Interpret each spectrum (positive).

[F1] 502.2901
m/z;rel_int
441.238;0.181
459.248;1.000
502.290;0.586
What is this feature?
C23H46NNaO7P+; most likely C23H46NO7P as [M+Na]+. No structure assigned. Class: Glycerophospholipids. Estimated probability 0.70.
Annotated peaks: 441.238 = C21H39NaO6P+ loss of C2H7NO | 459.248 = C21H41NaO7P+ loss of C2H5N | 502.290 = C23H46NNaO7P+ (precursor)

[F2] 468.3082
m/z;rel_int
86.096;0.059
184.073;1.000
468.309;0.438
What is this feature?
Composition C22H47NO7P+; not identified further. Estimated probability 1.00.
Annotated peaks: 86.096 = C5H12N+ | 184.073 = C5H15NO4P+ | 468.309 = C22H47NO7P+ (precursor)

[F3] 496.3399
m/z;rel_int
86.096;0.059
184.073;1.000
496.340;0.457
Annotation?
Composition C24H51NO7P+; not identified further. Class: Glycerophospholipids. Estimated probability 1.00.
Annotated peaks: 86.096 = C5H12N+ | 184.073 = C5H15NO4P+ | 496.340 = C24H51NO7P+ (precursor)

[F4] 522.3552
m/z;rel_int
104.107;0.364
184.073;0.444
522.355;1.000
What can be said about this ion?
Composition C26H53NO7P+; not identified further. Class: Glycerophospholipids. Estimated probability 1.00.
Annotated peaks: 104.107 = C5H14NO+ | 184.073 = C5H15NO4P+ | 522.355 = C26H53NO7P+ (precursor)

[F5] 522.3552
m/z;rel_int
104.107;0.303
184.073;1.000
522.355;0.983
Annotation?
Composition C26H53NO7P+; not identified further. Class: Glycerophospholipids. Estimated probability 1.00.
Annotated peaks: 104.107 = C5H14NO+ | 184.073 = C5H15NO4P+ | 522.355 = C26H53NO7P+ (precursor)

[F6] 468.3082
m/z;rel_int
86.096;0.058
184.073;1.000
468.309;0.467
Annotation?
Composition C22H47NO7P+; not identified further. Estimated probability 1.00.
Annotated peaks: 86.096 = C5H12N+ | 184.073 = C5H15NO4P+ | 468.309 = C22H47NO7P+ (precursor)

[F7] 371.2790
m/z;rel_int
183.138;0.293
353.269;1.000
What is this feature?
Composition C21H39O5+; not identified further. Estimated probability 0.90.
Annotated peaks: 183.138 = C11H19O2+ loss of C10H20O3 | 353.269 = C21H37O4+ loss of H2O

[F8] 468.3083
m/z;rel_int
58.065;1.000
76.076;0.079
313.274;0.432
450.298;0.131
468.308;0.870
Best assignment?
Composition C22H47NO7P+; not identified further. Class: Glycerophospholipids. A better scan would help confirm this. Estimated probability 0.96.
Annotated peaks: 58.065 = C3H8N+ | 76.076 = C3H10NO+ | 313.274 = C19H37O3+ loss of C3H10NO4P | 450.298 = C22H45NO6P+ loss of H2O | 468.308 = C22H47NO7P+ (precursor)

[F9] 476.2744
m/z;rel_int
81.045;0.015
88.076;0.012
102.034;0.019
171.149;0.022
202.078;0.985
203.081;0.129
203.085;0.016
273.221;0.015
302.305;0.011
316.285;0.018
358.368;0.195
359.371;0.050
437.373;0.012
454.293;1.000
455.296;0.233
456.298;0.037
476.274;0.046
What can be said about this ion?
Composition C21H44NNaO7P+; not identified further. A better scan would help confirm this. Some main peaks are unassigned, so the spectrum may be mixed.

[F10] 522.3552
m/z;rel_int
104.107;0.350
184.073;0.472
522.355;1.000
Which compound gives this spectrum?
Composition C26H53NO7P+; not identified further. Class: Glycerophospholipids. Estimated probability 1.00.
Annotated peaks: 104.107 = C5H14NO+ | 184.073 = C5H15NO4P+ | 522.355 = C26H53NO7P+ (precursor)

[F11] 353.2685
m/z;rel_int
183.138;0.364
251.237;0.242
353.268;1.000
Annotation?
Ion formula probably C21H37O4+. Estimated probability 0.72.
Annotated peaks: 183.138 = C11H19O2+ loss of C10H18O2 | 251.237 = C17H31O+ loss of C4H6O3 | 353.268 = C21H37O4+ (precursor)

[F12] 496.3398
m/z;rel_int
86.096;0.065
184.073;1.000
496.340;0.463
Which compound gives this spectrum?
Composition C24H51NO7P+; not identified further. Class: Glycerophospholipids. Estimated probability 1.00.
Annotated peaks: 86.096 = C5H12N+ | 184.073 = C5H15NO4P+ | 496.340 = C24H51NO7P+ (precursor)

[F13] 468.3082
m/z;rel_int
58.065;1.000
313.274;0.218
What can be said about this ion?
Composition C22H47NO7P+; not identified further. Estimated probability 0.98.
Annotated peaks: 58.065 = C3H8N+ | 313.274 = C19H37O3+ loss of C3H10NO4P

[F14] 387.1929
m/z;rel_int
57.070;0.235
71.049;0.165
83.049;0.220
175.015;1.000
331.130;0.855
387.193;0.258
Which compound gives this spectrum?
Ion formula probably C21H27N2O5+.

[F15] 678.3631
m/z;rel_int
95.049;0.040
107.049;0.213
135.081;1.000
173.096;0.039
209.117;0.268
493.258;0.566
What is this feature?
[M+NH4]+ of C39H48O9; best candidate, uncertain: CC(C)(c1ccc(OCC(O)CO)cc1)c1ccc(OCC(O)COc2ccc(C(C)(C)c3ccc(OCC(O)CO)cc3)cc2)cc1. Class: Benzene and substituted derivatives. Estimated probability 0.55.
Chance of each structure for C39H48O9 [M+NH4]+: CC(C)(c1ccc(OCC(O)CO)cc1)c1ccc(OCC(O)COc2ccc(C(C)(C)c3ccc(OCC(O)CO)cc3)cc2)cc1: 0.55 | COC(O)COc1ccc(C(C)(C)c2ccc(OCC(O)COc3ccc(C(C)(C)c4ccc(OCC(O)OC)cc4)cc3)cc2)cc1: 0.09 | something else: 0.36
Annotated peaks: 107.049 = C7H7O+ | 135.081 = C9H11O+ | 209.117 = C12H17O3+ | 493.258 = C30H37O6+ loss of C9H15NO3

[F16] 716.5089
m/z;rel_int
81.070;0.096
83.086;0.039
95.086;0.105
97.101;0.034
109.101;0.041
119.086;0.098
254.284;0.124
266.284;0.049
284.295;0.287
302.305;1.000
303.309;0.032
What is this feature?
Ranked ion formulas (unconfirmed): C42H70NO8+, score 0.80. The first would be C42H69NO8 as [M+H]+. If C42H70NO8+: fragments: 302.305 C18H40NO2+, 284.295 C18H38NO+, 266.284 C18H36N+, 254.284 C17H36N+, 119.086 C9H11+, 109.101 C8H13+, 95.086 C7H11+, 81.070 C6H9+.

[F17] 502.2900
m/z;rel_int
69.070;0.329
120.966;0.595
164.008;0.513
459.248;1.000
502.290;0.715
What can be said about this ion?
Probably LPE 18:1, C23H46NO7P, as [M+Na]+. Estimated probability 0.85.
Annotated peaks: 69.070 = C5H9+ | 164.008 = C2H8NNaO4P+ | 459.248 = C21H41NaO7P+ loss of C2H5N | 502.290 = C23H46NNaO7P+ (precursor)

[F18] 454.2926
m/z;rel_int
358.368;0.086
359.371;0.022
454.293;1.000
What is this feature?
Composition C21H45NO7P+; not identified further. A better scan would help confirm this.

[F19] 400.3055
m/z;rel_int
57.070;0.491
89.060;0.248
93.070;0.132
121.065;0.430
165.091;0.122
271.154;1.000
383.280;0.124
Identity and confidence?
Likely Triton X-45(n=4), CC(C)(C)CC(C)(C)c1ccc(OCCOCCOCCOCCO)cc1 (C22H38O5, [M+NH4]+). Class: Benzene and substituted derivatives. Estimated probability 0.78.
Chance of each structure for C22H38O5 [M+NH4]+: Triton X-45(n=4), CC(C)(C)CC(C)(C)c1ccc(OCCOCCOCCOCCO)cc1: 0.78 | something else: 0.22
Annotated peaks: 57.070 = C4H9+ from *C(C)(C)C | 93.070 = C7H9+ | 121.065 = C8H9O+ | 165.091 = C10H13O2+ | 271.154 = C14H23O5+ from *c1ccc(OCCOCCOCCOCCO)cc1 | 383.280 = C22H39O5+ loss of NH3
